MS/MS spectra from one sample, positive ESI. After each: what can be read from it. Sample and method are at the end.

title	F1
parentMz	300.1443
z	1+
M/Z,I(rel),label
89.0601,26,C4H9O2+
92.0221,50,
93.0575,24,C6H7N+•
102.9763,12,
106.0654,220,C7H8N+
133.0848,13,
282.1356,18,
283.1752,21,
300.1441,1000,precursor
Interpretation: Ion formula probably C14H22NO6+. This scan alone may not settle the call. RT = 1.3 min

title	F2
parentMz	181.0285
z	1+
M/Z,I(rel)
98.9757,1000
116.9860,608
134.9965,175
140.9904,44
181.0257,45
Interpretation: Likely calcium adduct ion: CaC6H9N2O2+. RT = 1.4 min

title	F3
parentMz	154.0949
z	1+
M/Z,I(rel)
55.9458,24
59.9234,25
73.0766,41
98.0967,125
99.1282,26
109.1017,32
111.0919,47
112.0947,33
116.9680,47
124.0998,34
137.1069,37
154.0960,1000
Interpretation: Fragments with one fitting formula: 73.0766 C3H9N2+. RT = 1.4 min

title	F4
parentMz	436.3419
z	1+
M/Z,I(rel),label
57.0706,61,C4H9+
71.0860,107,C5H11+
86.0552,47,
87.0177,56,
89.0601,78,
92.0211,118,
98.9897,52,
113.1326,61,C8H17+
115.9422,59,
149.0231,1000,C8H5O3+
167.0333,226,
Interpretation: Likely formula C26H42O4 ([M+NH4]+, ion C26H46NO4+). RT = 1.4 min.
Possible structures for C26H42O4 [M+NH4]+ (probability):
11% Dinonyl phthalate, CCCCCCCCCOC(=O)c1ccccc1C(=O)OCCCCCCCCC
5% Octyl decyl phthalate, CCCCCCCCCCOC(=O)c1ccccc1C(=O)OCCCCCCCC
4% 1-O-heptyl 2-O-undecyl benzene-1,2-dicarboxylate, CCCCCCCCCCCOC(=O)c1ccccc1C(=O)OCCCCCCC
3% bis(2-ethylheptyl) benzene-1,2-dicarboxylate, CCCCCC(CC)COC(=O)c1ccccc1C(=O)OCC(CC)CCCCC
77% not listed

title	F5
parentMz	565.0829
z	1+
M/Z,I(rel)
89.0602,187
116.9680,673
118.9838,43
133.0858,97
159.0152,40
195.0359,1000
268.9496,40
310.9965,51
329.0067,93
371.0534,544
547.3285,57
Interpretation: Fragments with one fitting formula: 133.0858 C6H13O3+, 89.0602 C4H9O2+. Possible markers: 89.0602 (polyethylene glycol unit). RT = 1.5 min

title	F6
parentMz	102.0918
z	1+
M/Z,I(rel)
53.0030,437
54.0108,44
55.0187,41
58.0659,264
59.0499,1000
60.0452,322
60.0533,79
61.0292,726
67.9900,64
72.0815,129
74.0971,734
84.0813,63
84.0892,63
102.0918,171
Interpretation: Precursor loses CO to 74.0971, CH2O to 72.0815, C3H6 to 60.0452. Fragments with one fitting formula: 84.0813 C5H10N+, 74.0971 C4H12N+, 72.0815 C4H10N+. RT = 1.5 min

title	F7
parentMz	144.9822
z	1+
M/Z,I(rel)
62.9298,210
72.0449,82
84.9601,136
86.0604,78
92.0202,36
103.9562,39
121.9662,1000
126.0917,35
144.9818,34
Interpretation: Reads as inorganic or metal-containing ion. RT = 1.5 min

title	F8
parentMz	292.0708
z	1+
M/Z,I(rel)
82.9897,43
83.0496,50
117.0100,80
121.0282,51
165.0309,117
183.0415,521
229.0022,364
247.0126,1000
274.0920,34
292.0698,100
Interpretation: Likely calcium adduct ion: CaC9H18NO7+. RT = 1.5 min

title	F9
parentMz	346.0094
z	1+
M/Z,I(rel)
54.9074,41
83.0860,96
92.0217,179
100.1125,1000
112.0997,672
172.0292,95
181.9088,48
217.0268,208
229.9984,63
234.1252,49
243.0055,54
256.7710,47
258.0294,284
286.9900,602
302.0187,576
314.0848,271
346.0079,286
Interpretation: Fragments with one fitting formula: 100.1125 C6H14N+, 83.0860 C6H11+. RT = 1.5 min

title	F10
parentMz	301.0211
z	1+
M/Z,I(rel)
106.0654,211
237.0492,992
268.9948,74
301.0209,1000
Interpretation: Ion formula probably C8H16KNaO6P+. This ion alone may not settle the call. RT = 1.5 min

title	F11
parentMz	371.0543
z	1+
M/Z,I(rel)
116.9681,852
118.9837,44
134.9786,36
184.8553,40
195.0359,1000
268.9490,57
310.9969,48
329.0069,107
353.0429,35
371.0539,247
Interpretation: Reads as metal adduct ion. RT = 1.5 min

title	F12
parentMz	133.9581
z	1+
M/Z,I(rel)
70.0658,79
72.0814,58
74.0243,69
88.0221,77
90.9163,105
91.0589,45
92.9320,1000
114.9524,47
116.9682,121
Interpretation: No confident match or formula. RT = 1.6 min

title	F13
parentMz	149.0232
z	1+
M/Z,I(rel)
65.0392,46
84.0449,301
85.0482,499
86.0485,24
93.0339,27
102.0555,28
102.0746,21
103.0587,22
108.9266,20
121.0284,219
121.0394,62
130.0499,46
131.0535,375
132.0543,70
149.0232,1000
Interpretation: The ion is C8H5O3+. May be an in-source fragment. RT = 1.6 min

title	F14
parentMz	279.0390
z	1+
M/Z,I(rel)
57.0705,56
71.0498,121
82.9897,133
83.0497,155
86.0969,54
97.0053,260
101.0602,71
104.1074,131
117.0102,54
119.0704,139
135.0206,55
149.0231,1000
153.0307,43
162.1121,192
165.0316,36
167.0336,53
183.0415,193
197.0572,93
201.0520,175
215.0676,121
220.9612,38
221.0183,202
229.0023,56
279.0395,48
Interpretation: The ion is C8H17KO6P+. This ion alone may not settle the call. RT = 1.6 min

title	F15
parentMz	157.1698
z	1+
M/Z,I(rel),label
58.0659,697,C3H8N+ (loss of C6H13N)
84.0813,31,
110.0716,41,
140.1432,809,C9H18N+ (loss of NH3)
141.1465,31,
157.1697,1000,precursor
Interpretation: Tentatively 4-Amino-2,2,6,6-tetramethylpyridine, CC1(C)CC(N)CC(C)(C)N1 (C9H20N2, [M+H]+). RT = 1.6 min.
Possible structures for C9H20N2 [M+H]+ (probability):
53% 4-Amino-2,2,6,6-tetramethylpyridine, CC1(C)CC(N)CC(C)(C)N1
47% not listed

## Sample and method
Sample origin: Homo sapiens
Acquired on: Q-Exactive MS
Study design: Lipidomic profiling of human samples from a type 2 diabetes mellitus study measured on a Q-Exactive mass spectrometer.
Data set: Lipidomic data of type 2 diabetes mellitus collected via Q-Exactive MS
